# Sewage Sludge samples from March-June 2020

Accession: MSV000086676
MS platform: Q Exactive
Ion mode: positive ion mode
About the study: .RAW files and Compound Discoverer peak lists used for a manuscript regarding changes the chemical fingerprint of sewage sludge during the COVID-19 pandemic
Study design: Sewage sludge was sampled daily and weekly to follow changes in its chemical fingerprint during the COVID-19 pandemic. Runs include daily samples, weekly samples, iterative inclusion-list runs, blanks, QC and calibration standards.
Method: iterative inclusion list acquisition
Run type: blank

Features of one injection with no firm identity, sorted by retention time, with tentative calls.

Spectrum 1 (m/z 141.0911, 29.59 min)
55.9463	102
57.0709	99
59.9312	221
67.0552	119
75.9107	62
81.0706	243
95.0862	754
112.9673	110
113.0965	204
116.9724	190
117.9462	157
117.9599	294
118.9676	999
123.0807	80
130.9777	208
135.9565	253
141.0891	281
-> C8H13O2+; most likely C8H12O2 as [M+H]+. No structure assigned. Much of the strong signal is not assigned to this ion.

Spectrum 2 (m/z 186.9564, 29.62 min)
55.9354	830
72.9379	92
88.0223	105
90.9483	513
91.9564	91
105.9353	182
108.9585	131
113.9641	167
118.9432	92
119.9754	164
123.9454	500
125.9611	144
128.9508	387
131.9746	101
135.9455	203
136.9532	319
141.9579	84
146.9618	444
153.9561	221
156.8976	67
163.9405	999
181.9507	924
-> Reads as inorganic or metal-containing ion.

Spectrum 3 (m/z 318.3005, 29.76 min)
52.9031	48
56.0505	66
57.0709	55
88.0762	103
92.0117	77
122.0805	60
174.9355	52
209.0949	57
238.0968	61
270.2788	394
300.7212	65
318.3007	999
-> Best ion formula, uncertain: C18H40NO3+.

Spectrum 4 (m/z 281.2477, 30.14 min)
57.0708	549	C4H9+
71.0500	395	C4H7O+
81.0708	564	C6H9+
83.0864	424	C6H11+
91.0580	462
95.0862	841	C7H11+
126.8563	421
266.9988	999
281.2480	763	C18H33O2+ (precursor)
-> C18H33O2+; most likely C18H32O2 as [M+H]+. No structure assigned.

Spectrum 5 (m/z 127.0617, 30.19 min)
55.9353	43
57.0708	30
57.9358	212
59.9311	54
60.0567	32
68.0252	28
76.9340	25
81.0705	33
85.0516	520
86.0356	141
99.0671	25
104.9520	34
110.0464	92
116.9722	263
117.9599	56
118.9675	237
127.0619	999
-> Best ion formula, uncertain: C4H7N4O+.

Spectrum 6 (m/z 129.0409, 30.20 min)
59.9313	52
69.0092	11
69.0455	23
69.0705	10
75.9150	10
83.0611	48
83.0861	22
86.0356	287
87.0196	290	C2H3N2O2+
111.0670	13
112.0511	11
118.9675	66
120.9648	14
129.0408	999	C3H5N4O2+ (precursor)
-> [M+H]+ of C3H4N4O2; a weak lead is Terbuthylazine-TP MT24 (LM1), Nc1nc(O)nc(O)n1 or something close to it. Likely class: Triazines.
Structure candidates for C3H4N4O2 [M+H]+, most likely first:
  Terbuthylazine-TP MT24 (LM1), Nc1nc(O)nc(O)n1 (36%)
  N=c1nc(O)ncn1O (in silico) (3%)
  other (61%)

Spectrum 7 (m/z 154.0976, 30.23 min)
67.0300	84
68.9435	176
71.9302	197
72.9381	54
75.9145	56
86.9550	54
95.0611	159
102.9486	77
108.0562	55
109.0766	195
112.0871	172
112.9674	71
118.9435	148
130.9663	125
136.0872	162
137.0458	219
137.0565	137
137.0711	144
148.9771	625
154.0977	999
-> C7H12N3O+; most likely C7H11N3O as [M+H]+. No structure assigned.

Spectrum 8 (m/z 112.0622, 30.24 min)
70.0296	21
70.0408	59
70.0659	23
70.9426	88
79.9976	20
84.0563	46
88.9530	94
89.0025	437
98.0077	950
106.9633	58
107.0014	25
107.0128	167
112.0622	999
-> Best ion formula, uncertain: C3H6N5+.

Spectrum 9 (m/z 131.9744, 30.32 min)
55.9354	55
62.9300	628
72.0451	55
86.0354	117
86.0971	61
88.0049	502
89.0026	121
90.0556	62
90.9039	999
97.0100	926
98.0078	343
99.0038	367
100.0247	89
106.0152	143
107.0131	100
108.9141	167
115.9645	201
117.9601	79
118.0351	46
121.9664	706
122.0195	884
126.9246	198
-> Formula: undetermined. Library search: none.

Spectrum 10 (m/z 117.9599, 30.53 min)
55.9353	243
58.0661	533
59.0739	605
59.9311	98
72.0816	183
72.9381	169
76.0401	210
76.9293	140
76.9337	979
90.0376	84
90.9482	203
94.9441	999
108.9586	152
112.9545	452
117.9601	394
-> Reads as inorganic or metal-containing ion.

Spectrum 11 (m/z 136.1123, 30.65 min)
91.0549	84	C7H7+
94.9003	31
115.1240	24
136.1122	999	C9H14N+ (precursor)
-> Best ion formula, uncertain: C9H14N+.

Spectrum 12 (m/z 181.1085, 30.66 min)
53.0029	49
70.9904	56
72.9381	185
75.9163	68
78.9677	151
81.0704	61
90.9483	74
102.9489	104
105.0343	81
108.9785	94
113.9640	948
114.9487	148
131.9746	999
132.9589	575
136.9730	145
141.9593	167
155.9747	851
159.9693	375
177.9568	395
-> Best ion formula, uncertain: C8H13N4O+. This ion alone may not settle the call. Much of the strong signal is not assigned to this ion.

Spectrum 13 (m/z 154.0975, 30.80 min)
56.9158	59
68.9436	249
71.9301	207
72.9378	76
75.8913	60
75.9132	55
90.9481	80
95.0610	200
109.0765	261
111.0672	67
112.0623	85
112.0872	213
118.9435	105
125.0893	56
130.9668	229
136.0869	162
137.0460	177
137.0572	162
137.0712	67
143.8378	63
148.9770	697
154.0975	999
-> C7H12N3O+; most likely C7H11N3O as [M+H]+. No structure assigned.

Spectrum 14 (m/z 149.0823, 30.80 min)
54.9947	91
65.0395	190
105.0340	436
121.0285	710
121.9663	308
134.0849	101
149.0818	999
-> Best ion formula, uncertain: C7H9N4+. The call may need more than this one scan.

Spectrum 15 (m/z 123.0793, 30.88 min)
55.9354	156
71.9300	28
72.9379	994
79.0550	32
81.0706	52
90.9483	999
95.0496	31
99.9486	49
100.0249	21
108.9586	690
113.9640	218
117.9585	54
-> Best ion formula, uncertain: C8H11O+. Much of the strong signal is not assigned to this ion.
